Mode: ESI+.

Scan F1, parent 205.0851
strong (>30%): 205.085 [C12H13O3+ (precursor)] 135.080 [C9H11O+] 149.132 177.126 149.059 [C9H9O2+] 177.090 [C11H13O2+] 135.116
medium (5-30%): 121.100 [C9H13+] 149.095 [C10H13O+] 107.085 [C8H11+] 163.148 159.080 [C11H11O+] 177.054 [C10H9O3+] 187.111
Annotation?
Ion formula probably C12H13O3+. RT 662 s.

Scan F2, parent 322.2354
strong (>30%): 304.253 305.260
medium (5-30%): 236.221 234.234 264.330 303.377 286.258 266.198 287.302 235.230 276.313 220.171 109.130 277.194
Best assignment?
Ion formula probably C19H32NO3+. RT 643 s.

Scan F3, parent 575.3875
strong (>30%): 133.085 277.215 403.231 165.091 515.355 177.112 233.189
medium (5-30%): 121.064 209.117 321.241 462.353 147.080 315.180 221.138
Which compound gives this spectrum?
Small ions: 133.085 C6H13O3+, 121.064 C8H9O+. Often a marker: 133.085 (polyethylene glycol unit); isomers are possible. Formula: undetermined. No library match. RT 633 s.

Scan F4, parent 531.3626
strong (>30%): 359.205 [C18H31O7+] 133.085 277.215 [C18H29O2+] 165.090 [C10H13O2+] 471.329 [C26H47O7+]
medium (5-30%): 209.116 [C12H17O3+] 177.111 121.064 [C8H9O+] 233.189 [C16H25O+] 271.152 [C14H23O5+] 315.179 [C16H27O6+] 147.079 [C10H11O+] 321.241 [C20H33O3+]
weak (<5%): 253.143 [C14H21O4+]
Identity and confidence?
Ion formula probably C27H51N2O8+. RT 672 s.
Candidates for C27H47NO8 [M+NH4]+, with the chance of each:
  CC(C)(C)CC(C)(C)c1ccc(OCCOCCOCCOCCOCCOCCOC(N)=O)cc1 (in silico): 0.20
  not listed: 0.80

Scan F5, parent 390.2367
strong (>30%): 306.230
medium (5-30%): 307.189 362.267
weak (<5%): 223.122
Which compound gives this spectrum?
Tentative formulas, best first: C21H32N3O4+ (69% of fragment height). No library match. RT 620 s.

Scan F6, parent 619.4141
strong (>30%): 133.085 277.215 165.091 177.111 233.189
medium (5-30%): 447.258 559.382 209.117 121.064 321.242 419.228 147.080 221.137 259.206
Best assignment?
Small ions: 133.085 C6H13O3+, 121.064 C8H9O+. Often a marker: 133.085 (polyethylene glycol unit); isomers are possible. Tentative formulas, best first: C31H59N2O10+ (100% of fragment height). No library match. RT 616 s.

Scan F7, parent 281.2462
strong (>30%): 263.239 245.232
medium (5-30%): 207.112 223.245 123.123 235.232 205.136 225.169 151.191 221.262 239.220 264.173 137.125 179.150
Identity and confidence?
Ion formula probably C18H33O2+. RT 635 s.

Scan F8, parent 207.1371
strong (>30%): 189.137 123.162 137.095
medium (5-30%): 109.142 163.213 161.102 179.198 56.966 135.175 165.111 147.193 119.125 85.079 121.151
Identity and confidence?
Ion formula probably C13H19O2+. A better scan would help confirm this. Some main peaks are unassigned, so the spectrum may be mixed. RT 661 s.

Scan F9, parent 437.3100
strong (>30%): 392.253 [C21H34N3O4+] 308.196 [C16H26N3O3+] 374.242 [C21H32N3O3+]
Best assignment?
Ion formula probably C23H41N4O4+. RT 618 s.

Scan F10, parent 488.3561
strong (>30%): 133.085 277.215 359.205 [C18H31O7+ (*c1ccc(OCCOCCOCCOCCOCCOCCO)cc1)] 165.090 [C10H13O2+] 121.064 [C8H9O+] 233.189 [C16H25O+ (*CCOc1ccc(C(C)(C)CC(C)(C)C)cc1)] 209.116 [C12H17O3+] 177.111
medium (5-30%): 471.330 [C26H47O7+] 147.080 [C10H11O+] 315.179 [C16H27O6+] 271.153 [C14H23O5+] 321.242
weak (<5%): 191.106 [C12H15O2+]
What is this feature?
Likely CC(C)(C)CC(C)(C)c1ccc(OCCOCCOCCOCCOCCOCCO)cc1 (C26H46O7, [M+NH4]+). Class: Benzene and substituted derivatives. RT 619 s.
Candidates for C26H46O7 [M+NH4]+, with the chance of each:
  CC(C)(C)CC(C)(C)c1ccc(OCCOCCOCCOCCOCCOCCO)cc1: 0.73
  not listed: 0.27

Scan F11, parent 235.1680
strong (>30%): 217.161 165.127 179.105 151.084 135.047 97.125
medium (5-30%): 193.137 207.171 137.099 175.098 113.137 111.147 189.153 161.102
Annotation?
Ion formula probably C15H23O2+. Some main peaks are unassigned, so the spectrum may be mixed. RT 651 s.

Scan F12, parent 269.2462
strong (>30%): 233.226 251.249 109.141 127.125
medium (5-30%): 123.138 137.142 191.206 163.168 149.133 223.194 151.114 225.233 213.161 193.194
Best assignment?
C17H33O2+; most likely C17H32O2 as [M+H]+. No structure assigned. Some main peaks are unassigned, so the spectrum may be mixed. RT 649 s.

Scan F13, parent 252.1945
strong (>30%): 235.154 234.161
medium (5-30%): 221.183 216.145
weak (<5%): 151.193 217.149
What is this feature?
Ion formula probably C15H26NO2+. Some main peaks are unassigned, so the spectrum may be mixed. RT 668 s.

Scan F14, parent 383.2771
strong (>30%): 121.064 [C8H9O+] 165.090 [C10H13O2+]
medium (5-30%): 149.059 [C9H9O2+] 133.085 271.152 [C14H23O5+ (*c1ccc(OCCOCCOCCOCCO)cc1)] 233.189 [C16H25O+ (*CCOc1ccc(C(C)(C)CC(C)(C)C)cc1)] 119.048 [C8H7O+] 147.080 [C10H11O+] 277.215 [C18H29O2+ (*CCOCCOc1ccc(C(C)(C)CC(C)(C)C)cc1)] 149.096 [C10H13O+] 209.116 [C12H17O3+] 163.111 [C11H15O+] 327.077 93.069 [C7H9+]
What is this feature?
Likely Triton X-45(n=4), CC(C)(C)CC(C)(C)c1ccc(OCCOCCOCCOCCO)cc1 (C22H38O5, [M+H]+). RT 654 s.
Candidates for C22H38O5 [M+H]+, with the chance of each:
  Triton X-45(n=4), CC(C)(C)CC(C)(C)c1ccc(OCCOCCOCCOCCO)cc1: 0.74
  not listed: 0.26

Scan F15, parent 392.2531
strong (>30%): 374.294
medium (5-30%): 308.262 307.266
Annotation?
The ion is C21H34N3O4+. A better scan would help confirm this. Some main peaks are unassigned, so the spectrum may be mixed. RT 671 s.

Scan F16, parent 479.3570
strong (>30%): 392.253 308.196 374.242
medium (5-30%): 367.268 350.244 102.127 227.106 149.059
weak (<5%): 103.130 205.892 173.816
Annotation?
Small ions: 102.127 C6H16N+. Tentative formulas, best first: C26H47N4O4+ (75% of fragment height). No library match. RT 638 s.

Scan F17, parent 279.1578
strong (>30%): 149.023 [C8H5O3+]
Best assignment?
C16H23O4+; most likely C16H22O4 as [M+H]+. No structure assigned. RT 657 s.
Candidates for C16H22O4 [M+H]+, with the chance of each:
  Dibutyl phthalate, CCCCOC(=O)c1ccccc1C(=O)OCCCC: 0.30
  Diisobutyl phthalate, CC(C)COC(=O)c1ccccc1C(=O)OCC(C)C: 0.07
  MEHP, CCCCC(CC)COC(=O)c1ccccc1C(=O)O: 0.05
  not listed: 0.58

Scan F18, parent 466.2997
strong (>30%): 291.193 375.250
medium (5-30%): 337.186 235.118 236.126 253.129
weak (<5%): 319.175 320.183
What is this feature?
Formula: undetermined. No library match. RT 647 s.

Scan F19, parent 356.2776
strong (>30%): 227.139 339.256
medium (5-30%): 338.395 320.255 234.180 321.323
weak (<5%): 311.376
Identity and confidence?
The ion is C20H38NO4+. A better scan would help confirm this. Some main peaks are unassigned, so the spectrum may be mixed. RT 659 s.

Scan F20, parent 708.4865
strong (>30%): 133.085 [C6H13O3+] 277.215 [C18H29O2+] 278.218 233.189 [C16H25O+]
medium (5-30%): 234.193 177.111 [C8H17O4+] 165.090 [C10H13O2+] 121.064 [C8H9O+] 134.089 147.080 [C10H11O+] 209.117 [C12H17O3+] 131.070 [C6H11O3+] 260.208 166.093
Best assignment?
Tentatively CCCCCCCCc1ccc(OCCOCCOCCOCCOCCOCCOCCOCCOCCOCCOCCO)cc1 or a related isomer (C36H66O12, [M+NH4]+). RT 646 s.
Candidates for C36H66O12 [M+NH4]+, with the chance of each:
  CCCCCCCCc1ccc(OCCOCCOCCOCCOCCOCCOCCOCCOCCOCCOCCO)cc1: 0.21
  Octoxynol-11, CC(C)(C)CC(C)(C)c1ccc(OCCOCCOCCOCCOCCOCCOCCOCCOCCOCCOCCO)cc1: 0.19
  not listed: 0.60

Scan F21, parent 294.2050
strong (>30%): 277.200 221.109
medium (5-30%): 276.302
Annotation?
Ion formula probably C17H28NO3+. Some main peaks are unassigned, so the spectrum may be mixed. RT 678 s.

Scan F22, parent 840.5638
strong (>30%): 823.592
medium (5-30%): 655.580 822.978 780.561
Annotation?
Ion formula probably C42H82NO15+. A better scan would help confirm this. Some main peaks are unassigned, so the spectrum may be mixed. RT 642 s.

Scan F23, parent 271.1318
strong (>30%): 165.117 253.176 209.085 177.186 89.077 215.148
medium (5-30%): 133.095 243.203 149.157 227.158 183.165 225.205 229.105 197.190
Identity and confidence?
Ion formula probably C17H19O3+. A better scan would help confirm this. Some main peaks are unassigned, so the spectrum may be mixed. RT 664 s.

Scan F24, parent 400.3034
strong (>30%): 271.153 [C14H23O5+] 165.091 [C10H13O2+]
medium (5-30%): 199.073 121.065 [C8H9O+] 133.085 200.076 209.117 [C12H17O3+] 277.216 344.137 124.889 231.077 233.190 173.912
weak (<5%): 143.010
Best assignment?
[M+NH4]+ of C22H38O5; best candidate, uncertain: Triton X-45(n=4), CC(C)(C)CC(C)(C)c1ccc(OCCOCCOCCOCCO)cc1. A better scan would help confirm this. RT 637 s.
Candidates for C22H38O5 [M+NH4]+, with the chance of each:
  Triton X-45(n=4), CC(C)(C)CC(C)(C)c1ccc(OCCOCCOCCOCCO)cc1: 0.65
  not listed: 0.35

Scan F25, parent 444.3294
strong (>30%): 315.179 [C16H27O6+ (*c1ccc(OCCOCCOCCOCCOCCO)cc1)] 133.085 165.090 [C10H13O2+] 121.064 [C8H9O+]
medium (5-30%): 277.215 209.116 [C12H17O3+] 233.189 [C16H25O+ (*CCOc1ccc(C(C)(C)CC(C)(C)C)cc1)] 177.112 427.304 [C24H43O6+] 227.127 [C12H19O4+] 271.152 [C14H23O5+] 147.080 [C10H11O+]
Annotation?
Likely CC(C)(C)CC(C)(C)c1ccc(OCCOCCOCCOCCOCCO)cc1 (C24H42O6, [M+NH4]+). RT 626 s.
Candidates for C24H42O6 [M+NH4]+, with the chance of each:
  CC(C)(C)CC(C)(C)c1ccc(OCCOCCOCCOCCOCCO)cc1: 0.71
  CCCCCC(C)(C)c1ccc(OCCOCCOCCOCCOCCO)cc1: 0.04
  not listed: 0.25

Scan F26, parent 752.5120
strong (>30%): 133.085 [C6H13O3+] 277.215 [C18H29O2+] 233.189 [C16H25O+]
medium (5-30%): 177.112 [C8H17O4+] 165.091 [C10H13O2+] 121.064 [C8H9O+] 147.080 [C10H11O+] 209.117 [C12H17O3+] 131.070 [C6H11O3+] 259.205 [C18H27O+] 149.096 [C10H13O+] 191.106 [C12H15O2+] 175.096 [C8H15O4+] 321.242 [C20H33O3+]
Best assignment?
Tentatively CC(C)(C)CC(C)(C)c1ccc(OCCOCCOCCOCCOCCOCCOCCOCCOCCOCCOCCOCCO)cc1 or a related isomer (C38H70O13, [M+NH4]+). RT 678 s.
Candidates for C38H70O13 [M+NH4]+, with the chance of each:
  CC(C)(C)CC(C)(C)c1ccc(OCCOCCOCCOCCOCCOCCOCCOCCOCCOCCOCCOCCO)cc1: 0.25
  CCCCCCCCc1ccc(OCCOCCOCCOCCOCCOCCOCCOCCOCCOCCOCCOCCO)cc1: 0.17
  not listed: 0.58

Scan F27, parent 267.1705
strong (>30%): 98.984 [H4O4P+]
medium (5-30%): 155.046 [C4H12O4P+] 211.109 [C8H20O4P+ (*OP(=O)(OCCCC)OCCCC)]
weak (<5%): 209.189
What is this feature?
Likely Tributyl phosphate, CCCCOP(=O)(OCCCC)OCCCC (C12H27O4P, [M+H]+). RT 661 s.
Candidates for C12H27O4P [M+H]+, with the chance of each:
  Tributyl phosphate, CCCCOP(=O)(OCCCC)OCCCC: 0.89
  not listed: 0.11

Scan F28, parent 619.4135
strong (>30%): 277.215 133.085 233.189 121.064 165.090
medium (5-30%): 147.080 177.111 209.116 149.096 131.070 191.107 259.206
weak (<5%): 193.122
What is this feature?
Small ions: 149.096 C10H13O+, 133.085 C6H13O3+, 121.064 C8H9O+. Often a marker: 133.085 (polyethylene glycol unit); isomers are possible. Tentative formulas, best first: C31H59N2O10+ (98% of fragment height). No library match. RT 680 s.

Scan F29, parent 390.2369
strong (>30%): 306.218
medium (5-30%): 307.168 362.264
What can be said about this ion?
Tentative formulas, best first: C21H32N3O4+ (81% of fragment height). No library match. RT 684 s.

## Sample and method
Organism or sample type: Homo sapiens
MS platform: LTQ Orbitrap Velos
Study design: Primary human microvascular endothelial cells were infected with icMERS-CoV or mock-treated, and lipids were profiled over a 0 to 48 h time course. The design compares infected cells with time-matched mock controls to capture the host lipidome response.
Extract: MPLEx chloroform phase (lipids)
Method: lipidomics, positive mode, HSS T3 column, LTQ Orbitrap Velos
Treatment: mock infection
Time: 0 h
Material: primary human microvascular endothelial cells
Project: Primary human microvascular endothelial cells lipidome response to an icMERS (GNPS)
Tags: omics, lipidomics, MERS-CoV
